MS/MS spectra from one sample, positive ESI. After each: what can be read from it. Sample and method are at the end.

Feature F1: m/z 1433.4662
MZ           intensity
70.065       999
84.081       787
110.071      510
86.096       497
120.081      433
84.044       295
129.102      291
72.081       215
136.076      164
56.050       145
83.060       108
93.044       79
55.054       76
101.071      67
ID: By mass alone: 110.071 C5H8N3+, 84.081 C5H10N+, 70.065 C4H8N+. Commonly read as 110.071 (histidine immonium), 84.081 (lysine or pipecolate immonium), 70.065 (proline immonium), though other structures fit. Retention 291 s.

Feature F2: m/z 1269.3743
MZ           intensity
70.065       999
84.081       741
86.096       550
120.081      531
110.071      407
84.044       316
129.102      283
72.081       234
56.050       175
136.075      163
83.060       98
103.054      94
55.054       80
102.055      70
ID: By mass alone: 86.096 C5H12N+, 84.081 C5H10N+, 70.065 C4H8N+. Commonly read as 86.096 (leucine or isoleucine immonium), 84.081 (lysine or pipecolate immonium), 70.065 (proline immonium), though other structures fit. Retention 291 s.

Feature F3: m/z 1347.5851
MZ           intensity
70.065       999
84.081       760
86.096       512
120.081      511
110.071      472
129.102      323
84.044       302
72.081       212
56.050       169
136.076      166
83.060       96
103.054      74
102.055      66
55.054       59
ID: By mass alone: 86.096 C5H12N+, 84.081 C5H10N+, 70.065 C4H8N+. Commonly read as 86.096 (leucine or isoleucine immonium), 84.081 (lysine or pipecolate immonium), 70.065 (proline immonium), though other structures fit. Retention 291 s.

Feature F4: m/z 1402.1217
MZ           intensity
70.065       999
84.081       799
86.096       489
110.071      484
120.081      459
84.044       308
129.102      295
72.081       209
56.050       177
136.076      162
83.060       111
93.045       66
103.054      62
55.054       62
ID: By mass alone: 86.096 C5H12N+, 84.081 C5H10N+, 70.065 C4H8N+. Commonly read as 86.096 (leucine or isoleucine immonium), 84.081 (lysine or pipecolate immonium), 70.065 (proline immonium), though other structures fit. Retention 290 s.

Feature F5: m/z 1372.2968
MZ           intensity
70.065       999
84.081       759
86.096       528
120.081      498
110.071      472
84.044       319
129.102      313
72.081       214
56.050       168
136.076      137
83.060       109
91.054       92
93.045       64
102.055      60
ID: By mass alone: 86.096 C5H12N+, 84.081 C5H10N+, 70.065 C4H8N+. Commonly read as 86.096 (leucine or isoleucine immonium), 84.081 (lysine or pipecolate immonium), 70.065 (proline immonium), though other structures fit. Retention 291 s.

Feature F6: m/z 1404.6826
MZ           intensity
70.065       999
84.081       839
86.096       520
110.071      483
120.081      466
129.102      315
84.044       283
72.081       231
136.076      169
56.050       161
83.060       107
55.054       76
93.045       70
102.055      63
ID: By mass alone: 86.096 C5H12N+, 84.081 C5H10N+, 70.065 C4H8N+. Commonly read as 86.096 (leucine or isoleucine immonium), 84.081 (lysine or pipecolate immonium), 70.065 (proline immonium), though other structures fit. Retention 291 s.

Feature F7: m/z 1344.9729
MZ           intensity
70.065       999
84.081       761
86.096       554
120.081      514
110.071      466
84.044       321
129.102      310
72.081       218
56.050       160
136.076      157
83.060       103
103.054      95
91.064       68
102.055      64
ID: By mass alone: 86.096 C5H12N+, 84.081 C5H10N+, 70.065 C4H8N+. Commonly read as 86.096 (leucine or isoleucine immonium), 84.081 (lysine or pipecolate immonium), 70.065 (proline immonium), though other structures fit. Retention 290 s.

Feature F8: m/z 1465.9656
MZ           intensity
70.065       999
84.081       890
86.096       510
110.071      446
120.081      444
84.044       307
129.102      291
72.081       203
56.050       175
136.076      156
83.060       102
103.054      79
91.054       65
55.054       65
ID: By mass alone: 86.096 C5H12N+, 84.081 C5H10N+, 70.065 C4H8N+. Commonly read as 86.096 (leucine or isoleucine immonium), 84.081 (lysine or pipecolate immonium), 70.065 (proline immonium), though other structures fit. Retention 291 s.

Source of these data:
Species: Mus musculus
Acquired on: Q Exactive
Genotype: wild type
Extract: 70% methanol
Material: cecum
Data set: BAAT knockout mouse metabolome
Repository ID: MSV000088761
